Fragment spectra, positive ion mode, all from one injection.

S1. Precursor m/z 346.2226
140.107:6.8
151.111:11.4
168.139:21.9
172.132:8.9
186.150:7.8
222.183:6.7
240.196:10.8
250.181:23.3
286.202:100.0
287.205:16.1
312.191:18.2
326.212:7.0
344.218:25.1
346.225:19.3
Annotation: C17H32NO6+; most likely C17H31NO6 as [M+H]+. No structure assigned. Estimated probability 0.81. Elutes at 3.4 min.
Peak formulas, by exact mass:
286.202 = C15H28NO4+ (loss of C2H4O2)
240.196 = C14H26NO2+
222.183 = C14H24NO+
172.132 = C9H18NO2+
151.111 = C10H15O+
140.107 = C8H14NO+

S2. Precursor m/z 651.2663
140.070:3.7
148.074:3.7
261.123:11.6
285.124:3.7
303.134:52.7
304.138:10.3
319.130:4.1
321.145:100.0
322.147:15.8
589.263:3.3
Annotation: Best ion formula, uncertain: C33H39N4O10+. Estimated probability 0.64. Elutes at 3.4 min.

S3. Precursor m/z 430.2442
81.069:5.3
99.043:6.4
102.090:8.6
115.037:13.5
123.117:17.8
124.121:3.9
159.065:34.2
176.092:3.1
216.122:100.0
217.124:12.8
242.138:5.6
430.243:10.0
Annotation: Likely COC(=O)CCC(=O)OCCN1C(C)(C)CC(OC(=O)CCC(=O)OC)CC1(C)C (C21H35NO8, [M+H]+). Class: Carboxylic acids and derivatives. Estimated probability 0.78. Elutes at 3.5 min.
Candidates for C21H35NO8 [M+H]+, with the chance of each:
COC(=O)CCC(=O)OCCN1C(C)(C)CC(OC(=O)CCC(=O)OC)CC1(C)C: 0.78
not listed: 0.22
Peak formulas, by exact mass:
430.243 = C21H36NO8+ (precursor)
242.138 = C12H20NO4+
216.122 = C10H18NO4+
159.065 = C7H11O4+ (piece *CCOC(=O)CCC(=O)OC)
123.117 = C9H15+
115.037 = C5H7O3+ (piece *C(=O)CCC(=O)OC)
102.090 = C5H12NO+
99.043 = C5H7O2+
81.069 = C6H9+

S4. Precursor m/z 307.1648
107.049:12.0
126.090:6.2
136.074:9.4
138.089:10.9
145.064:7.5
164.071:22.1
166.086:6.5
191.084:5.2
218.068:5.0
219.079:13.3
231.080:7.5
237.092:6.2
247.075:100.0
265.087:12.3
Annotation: Ion formula C16H23N2O4+; adduct and structure open. A better scan would help confirm this. Much of the strong signal is not assigned to this ion. Elutes at 3.5 min.

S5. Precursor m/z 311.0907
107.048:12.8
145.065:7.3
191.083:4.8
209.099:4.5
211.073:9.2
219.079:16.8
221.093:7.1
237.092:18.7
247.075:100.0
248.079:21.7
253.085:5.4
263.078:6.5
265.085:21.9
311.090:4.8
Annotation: C18H15O5+; most likely C18H14O5 as [M+H]+. No structure assigned. Estimated probability 0.87. Elutes at 3.5 min.
Peak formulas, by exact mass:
311.090 = C18H15O5+ (precursor)
265.085 = C17H13O3+ (loss of CH2O2)
253.085 = C16H13O3+ (loss of C2H2O2)
247.075 = C17H11O2+ (loss of CH2O2 + H2O)
221.093 = C16H13O+ (loss of C2H2O4)
219.079 = C16H11O+ (loss of C2H4O4)
211.073 = C14H11O2+
191.083 = C15H11+
145.065 = C10H9O+
107.048 = C7H7O+

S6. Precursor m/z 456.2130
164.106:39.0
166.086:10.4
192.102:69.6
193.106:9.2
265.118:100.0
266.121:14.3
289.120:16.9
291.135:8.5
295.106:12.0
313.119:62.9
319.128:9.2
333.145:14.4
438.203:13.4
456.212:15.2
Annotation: Best ion formula, uncertain: C24H30N3O6+. Estimated probability 0.78. Elutes at 3.7 min.
Peak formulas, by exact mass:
456.212 = C24H30N3O6+ (precursor)
438.203 = C24H28N3O5+ (loss of H2O)
291.135 = C20H19O2+
289.120 = C20H17O2+
192.102 = C11H14NO2+
166.086 = C9H12NO2+
164.106 = C10H14NO+

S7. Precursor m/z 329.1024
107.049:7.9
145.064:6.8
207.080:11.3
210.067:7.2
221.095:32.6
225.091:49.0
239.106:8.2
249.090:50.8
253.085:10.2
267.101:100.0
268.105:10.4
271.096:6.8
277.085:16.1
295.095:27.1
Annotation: C18H17O6+; most likely C18H16O6 as [M+H]+. No structure assigned. Estimated probability 0.79. Elutes at 3.7 min.
Peak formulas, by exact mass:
271.096 = C16H15O4+ (loss of C2H2O2)
267.101 = C17H15O3+ (loss of CH2O3)
253.085 = C16H13O3+ (loss of C2H4O3)
249.090 = C17H13O2+ (loss of CH4O4)
239.106 = C16H15O2+ (loss of C2H2O4)
225.091 = C15H13O2+
221.095 = C16H13O+
207.080 = C15H11O+
145.064 = C10H9O+
107.049 = C7H7O+

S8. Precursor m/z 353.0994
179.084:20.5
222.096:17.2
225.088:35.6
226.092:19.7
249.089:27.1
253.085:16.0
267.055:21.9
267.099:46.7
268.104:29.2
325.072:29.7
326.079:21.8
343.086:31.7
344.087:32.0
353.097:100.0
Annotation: C18H18NaO6+; most likely C18H18O6 as [M+Na]+. No structure assigned. A better scan would help confirm this. Estimated probability 0.72. Elutes at 3.7 min.
Peak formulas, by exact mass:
353.097 = C18H18NaO6+ (precursor)
253.085 = C16H13O3+
179.084 = C14H11+

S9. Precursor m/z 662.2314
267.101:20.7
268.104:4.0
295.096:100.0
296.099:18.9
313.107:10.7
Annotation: Candidate ion formulas, none certain: C28H40NO17+, score 0.25. Elutes at 3.7 min.

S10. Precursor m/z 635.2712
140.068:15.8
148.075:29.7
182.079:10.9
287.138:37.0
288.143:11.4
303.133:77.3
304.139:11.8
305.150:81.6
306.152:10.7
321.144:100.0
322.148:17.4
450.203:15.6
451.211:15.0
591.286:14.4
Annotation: Best ion formula, uncertain: C33H39N4O9+. A better scan would help confirm this. Estimated probability 0.75. Elutes at 3.8 min.
Peak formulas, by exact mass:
182.079 = C9H12NO3+
148.075 = C9H10NO+

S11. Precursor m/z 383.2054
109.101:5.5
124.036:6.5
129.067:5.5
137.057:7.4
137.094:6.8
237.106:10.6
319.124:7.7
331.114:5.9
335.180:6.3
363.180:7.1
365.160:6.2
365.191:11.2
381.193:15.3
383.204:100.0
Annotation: Best ion formula, uncertain: C24H31O2S+. A better scan would help confirm this. Elutes at 3.8 min.

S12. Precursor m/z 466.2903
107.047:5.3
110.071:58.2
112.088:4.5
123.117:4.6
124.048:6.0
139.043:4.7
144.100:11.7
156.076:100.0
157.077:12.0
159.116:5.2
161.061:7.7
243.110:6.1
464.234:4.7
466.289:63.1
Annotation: Best ion formula, uncertain: C24H40N3O6+. Estimated probability 0.62. Elutes at 3.8 min.
Peak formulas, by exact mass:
466.289 = C24H40N3O6+ (precursor)
243.110 = C14H15N2O2+
159.116 = C12H15+
156.076 = C6H10N3O2+
144.100 = C7H14NO2+
124.048 = C5H6N3O+
123.117 = C9H15+
110.071 = C5H8N3+

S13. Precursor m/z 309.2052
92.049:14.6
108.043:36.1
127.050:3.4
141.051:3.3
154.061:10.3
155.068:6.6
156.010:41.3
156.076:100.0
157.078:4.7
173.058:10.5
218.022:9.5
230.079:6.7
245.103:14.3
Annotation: Best ion formula, uncertain: C18H29O4+. A better scan would help confirm this. Much of the strong signal is not assigned to this ion. Elutes at 3.9 min.

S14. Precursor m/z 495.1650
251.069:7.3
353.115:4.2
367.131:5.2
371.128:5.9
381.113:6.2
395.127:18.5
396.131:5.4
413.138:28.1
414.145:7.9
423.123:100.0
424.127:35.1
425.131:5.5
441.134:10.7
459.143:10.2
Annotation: Best ion formula, uncertain: C27H27O9+. Estimated probability 0.52. Elutes at 3.9 min.
Peak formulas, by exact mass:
459.143 = C27H23O7+ (loss of 2 H2O)
441.134 = C27H21O6+ (loss of 3 H2O)
423.123 = C27H19O5+ (loss of H8O4)
413.138 = C26H21O5+ (loss of CH6O4)
367.131 = C25H19O3+
353.115 = C24H17O3+
251.069 = C16H11O3+

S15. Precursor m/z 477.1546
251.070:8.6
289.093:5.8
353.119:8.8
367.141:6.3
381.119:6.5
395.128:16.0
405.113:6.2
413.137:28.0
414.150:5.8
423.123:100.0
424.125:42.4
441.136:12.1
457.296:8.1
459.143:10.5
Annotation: C27H25O8+; most likely C27H24O8 as [M+H]+. No structure assigned. Estimated probability 0.83. Elutes at 3.9 min.
Peak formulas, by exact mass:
459.143 = C27H23O7+ (loss of H2O)
423.123 = C27H19O5+ (loss of 3 H2O)
413.137 = C26H21O5+ (loss of CH2O2 + H2O)
405.113 = C27H17O4+ (loss of H8O4)
395.128 = C26H19O4+ (loss of CH6O4)
289.093 = C12H17O8+
251.070 = C16H11O3+

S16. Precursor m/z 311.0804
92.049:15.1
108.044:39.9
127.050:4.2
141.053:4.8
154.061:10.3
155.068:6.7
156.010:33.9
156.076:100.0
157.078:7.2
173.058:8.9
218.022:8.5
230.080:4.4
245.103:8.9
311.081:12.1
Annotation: Likely Sulfadimethoxine, COc1cc(NS(=O)(=O)c2ccc(N)cc2)nc(OC)n1 (C12H14N4O4S, [M+H]+). Class: Benzene and substituted derivatives. Estimated probability 0.79. Elutes at 3.9 min.
Candidates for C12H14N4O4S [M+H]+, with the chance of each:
Sulfadimethoxine, COc1cc(NS(=O)(=O)c2ccc(N)cc2)nc(OC)n1: 0.79
sulphamoprine, COc1cc(OC)nc(NS(=O)(=O)c2ccc(N)cc2)n1: 0.09
Sulfadoxine, COc1ncnc(NS(=O)(=O)c2ccc(N)cc2)c1OC: 0.05
not listed: 0.07
Peak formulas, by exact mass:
311.081 = C12H15N4O4S+ (precursor)
245.103 = C12H13N4O2+ (loss of H2O2S)
218.022 = C6H8N3O4S+ (piece *S(=O)(=O)Nc1cc(OC)nc(OC)n1)
156.076 = C6H10N3O2+ (piece *Nc1cc(OC)nc(OC)n1)
156.010 = C6H6NO2S+ (piece *S(=O)(=O)c1ccc(N)cc1)
154.061 = C6H8N3O2+ (piece *Nc1cc(OC)nc(OC)n1)
141.053 = C7H9O3+
127.050 = C5H7N2O2+
108.044 = C6H6NO+
92.049 = C6H6N+ (piece *c1ccc(N)cc1)

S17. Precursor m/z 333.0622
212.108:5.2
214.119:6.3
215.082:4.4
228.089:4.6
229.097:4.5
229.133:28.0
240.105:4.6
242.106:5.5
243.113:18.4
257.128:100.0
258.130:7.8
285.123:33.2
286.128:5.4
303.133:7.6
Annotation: Ion formula C12H14N4NaO4S+; adduct and structure open. Another ion of the same compound would help confirm this. Much of the strong signal is not assigned to this ion. Elutes at 3.9 min.

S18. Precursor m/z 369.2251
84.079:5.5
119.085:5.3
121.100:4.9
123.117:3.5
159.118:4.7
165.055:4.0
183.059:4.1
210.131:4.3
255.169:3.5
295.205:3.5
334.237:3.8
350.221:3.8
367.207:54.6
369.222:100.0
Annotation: Fragments with one fitting formula: 123.117 C9H15+, 84.079 C5H10N+. Elutes at 3.9 min.

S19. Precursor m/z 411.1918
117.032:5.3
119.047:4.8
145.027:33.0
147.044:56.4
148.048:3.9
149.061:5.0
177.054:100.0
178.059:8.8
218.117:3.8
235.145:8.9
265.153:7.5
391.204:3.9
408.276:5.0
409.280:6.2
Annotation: Likely COc1cc(C=CC(=O)NCCCCNC(=O)C=Cc2ccc(O)cc2)ccc1O (C23H26N2O5, [M+H]+). Class: Cinnamic acids and derivatives. Estimated probability 0.70. Elutes at 4.0 min.
Candidates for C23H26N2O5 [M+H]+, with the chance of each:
COc1cc(C=CC(=O)NCCCCNC(=O)C=Cc2ccc(O)cc2)ccc1O: 0.70
Coumaroyl feruloylputrescine, COc1cc(C=CC(=O)N(CCCCN)C(=O)C=Cc2ccc(O)cc2)ccc1O: 0.04
not listed: 0.26
Peak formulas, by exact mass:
265.153 = C14H21N2O3+
177.054 = C10H9O3+ feruloyl acylium
147.044 = C9H7O2+ coumaroyl acylium
145.027 = C9H5O2+
119.047 = C8H7O+ (piece *C=Cc1ccc(O)cc1)
117.032 = C8H5O+

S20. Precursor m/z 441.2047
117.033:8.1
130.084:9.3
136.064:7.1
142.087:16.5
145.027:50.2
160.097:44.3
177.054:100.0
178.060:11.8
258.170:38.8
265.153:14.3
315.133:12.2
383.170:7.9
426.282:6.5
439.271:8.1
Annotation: Likely Diferuloyl putrescine, COc1cc(C=CC(=O)NCCCCNC(=O)C=Cc2ccc(O)c(OC)c2)ccc1O or a close isomer (C24H28N2O6, [M+H]+). Class: Cinnamic acids and derivatives. Estimated probability 0.74. Elutes at 4.1 min.
Candidates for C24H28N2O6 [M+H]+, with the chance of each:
Diferuloyl putrescine, COc1cc(C=CC(=O)NCCCCNC(=O)C=Cc2ccc(O)c(OC)c2)ccc1O: 0.45
not listed: 0.55
Peak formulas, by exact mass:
265.153 = C14H21N2O3+
177.054 = C10H9O3+
160.097 = C7H14NO3+
145.027 = C9H5O2+
142.087 = C7H12NO2+
130.084 = C6H12NO2+
117.033 = C8H5O+

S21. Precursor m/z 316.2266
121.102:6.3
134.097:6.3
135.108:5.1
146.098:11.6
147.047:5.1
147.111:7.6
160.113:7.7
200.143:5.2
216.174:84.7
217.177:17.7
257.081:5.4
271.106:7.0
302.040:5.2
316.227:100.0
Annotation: C20H30NO2+; most likely C20H29NO2 as [M+H]+. No structure assigned. Estimated probability 0.79. Elutes at 4.1 min.
Peak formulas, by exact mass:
316.227 = C20H30NO2+ (precursor)
216.174 = C15H22N+
200.143 = C14H18N+
134.097 = C9H12N+
121.102 = C9H13+

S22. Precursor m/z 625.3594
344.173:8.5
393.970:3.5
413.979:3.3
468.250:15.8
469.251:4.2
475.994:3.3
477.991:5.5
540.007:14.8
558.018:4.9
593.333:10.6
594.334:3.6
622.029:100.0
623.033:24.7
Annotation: Ion formula C34H49N4O7+; adduct and structure open. A better scan would help confirm this. Much of the strong signal is not assigned to this ion. Elutes at 4.2 min.

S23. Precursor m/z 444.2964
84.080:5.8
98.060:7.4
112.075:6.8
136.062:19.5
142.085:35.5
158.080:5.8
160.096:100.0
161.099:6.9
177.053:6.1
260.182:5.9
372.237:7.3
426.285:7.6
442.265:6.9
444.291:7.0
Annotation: Best ion formula, uncertain: C23H42NO7+. A better scan would help confirm this. Estimated probability 0.89. Elutes at 4.2 min.
Peak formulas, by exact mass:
444.291 = C23H42NO7+ (precursor)
426.285 = C23H40NO6+ (loss of H2O)
372.237 = C19H34NO6+ (loss of C4H8O)
260.182 = C13H26NO4+
177.053 = C10H9O3+
160.096 = C7H14NO3+
158.080 = C7H12NO3+
142.085 = C7H12NO2+
112.075 = C6H10NO+
98.060 = C5H8NO+
84.080 = C5H10N+

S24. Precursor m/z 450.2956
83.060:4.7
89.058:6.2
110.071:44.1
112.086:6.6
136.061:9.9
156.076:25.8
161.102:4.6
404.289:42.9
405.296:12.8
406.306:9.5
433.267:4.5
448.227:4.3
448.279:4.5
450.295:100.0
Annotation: Best ion formula, uncertain: C24H40N3O5+. Class: Carboxylic acids and derivatives. Estimated probability 0.80. Elutes at 4.3 min.
Peak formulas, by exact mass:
450.295 = C24H40N3O5+ (precursor)
433.267 = C24H37N2O5+ (loss of NH3)
406.306 = C23H40N3O3+ (loss of CO2)
404.289 = C23H38N3O3+ (loss of CH2O2)
156.076 = C6H10N3O2+
136.061 = C4H10NO4+
112.086 = C5H10N3+
110.071 = C5H8N3+
83.060 = C4H7N2+

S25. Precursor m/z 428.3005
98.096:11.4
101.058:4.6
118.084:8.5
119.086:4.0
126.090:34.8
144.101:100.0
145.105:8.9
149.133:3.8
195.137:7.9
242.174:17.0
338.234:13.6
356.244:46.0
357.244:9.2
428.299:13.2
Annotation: Best ion formula, uncertain: C23H42NO6+. Estimated probability 0.70. Elutes at 4.3 min.
Peak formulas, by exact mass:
428.299 = C23H42NO6+ (precursor)
356.244 = C19H34NO5+ (loss of C4H8O)
338.234 = C19H32NO4+ (loss of C4H10O2)
242.174 = C13H24NO3+
195.137 = C12H19O2+
144.101 = C7H14NO2+
126.090 = C7H12NO+
118.084 = C5H12NO2+
101.058 = C5H9O2+
98.096 = C6H12N+

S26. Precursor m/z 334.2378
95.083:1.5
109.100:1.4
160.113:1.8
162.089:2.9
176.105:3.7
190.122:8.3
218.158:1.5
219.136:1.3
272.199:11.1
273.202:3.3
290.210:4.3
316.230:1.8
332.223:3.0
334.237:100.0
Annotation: C20H32NO3+; most likely C20H31NO3 as [M+H]+. No structure assigned. A better scan would help confirm this. Estimated probability 0.75. Elutes at 4.3 min.
Peak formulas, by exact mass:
334.237 = C20H32NO3+ (precursor)
290.210 = C18H28NO2+ (loss of C2H4O)
272.199 = C18H26NO+ (loss of C2H6O2)
219.136 = C14H19O2+
190.122 = C12H16NO+
176.105 = C11H14NO+
162.089 = C10H12NO+
109.100 = C8H13+

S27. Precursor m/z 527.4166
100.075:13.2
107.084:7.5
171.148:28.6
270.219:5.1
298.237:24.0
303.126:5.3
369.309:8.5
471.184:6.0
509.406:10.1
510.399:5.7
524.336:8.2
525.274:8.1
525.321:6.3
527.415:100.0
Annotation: C28H55N4O5+; most likely C28H54N4O5 as [M+H]+. No structure assigned. A better scan would help confirm this. Estimated probability 0.88. Elutes at 4.4 min.
Peak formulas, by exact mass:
527.415 = C28H55N4O5+ (precursor)
509.406 = C28H53N4O4+ (loss of H2O)
298.237 = C17H32NO3+
171.148 = C9H19N2O+
107.084 = C8H11+
100.075 = C5H10NO+

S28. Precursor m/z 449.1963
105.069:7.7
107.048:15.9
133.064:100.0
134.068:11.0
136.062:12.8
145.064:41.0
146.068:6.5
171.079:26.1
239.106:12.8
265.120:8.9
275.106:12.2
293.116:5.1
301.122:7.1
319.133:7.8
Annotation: C27H29O6+; most likely C27H28O6 as [M+H]+. No structure assigned. Estimated probability 0.87. Elutes at 4.4 min.
Peak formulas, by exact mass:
319.133 = C21H19O3+
301.122 = C21H17O2+
293.116 = C19H17O3+
275.106 = C19H15O2+
265.120 = C18H17O2+
239.106 = C16H15O2+
171.079 = C12H11O+
145.064 = C10H9O+
133.064 = C9H9O+
107.048 = C7H7O+
105.069 = C8H9+

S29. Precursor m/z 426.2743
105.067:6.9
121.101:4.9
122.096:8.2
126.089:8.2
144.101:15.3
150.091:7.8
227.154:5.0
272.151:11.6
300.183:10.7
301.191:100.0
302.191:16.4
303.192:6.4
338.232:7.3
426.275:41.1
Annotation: Candidate ion formulas, none certain: C25H36N3O3+, score 0.17. Fragments with one fitting formula: 122.096 C8H12N+. Elutes at 4.5 min.

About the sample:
Sample origin: Ceratotherium simum simum
MS platform: maXis
Preparation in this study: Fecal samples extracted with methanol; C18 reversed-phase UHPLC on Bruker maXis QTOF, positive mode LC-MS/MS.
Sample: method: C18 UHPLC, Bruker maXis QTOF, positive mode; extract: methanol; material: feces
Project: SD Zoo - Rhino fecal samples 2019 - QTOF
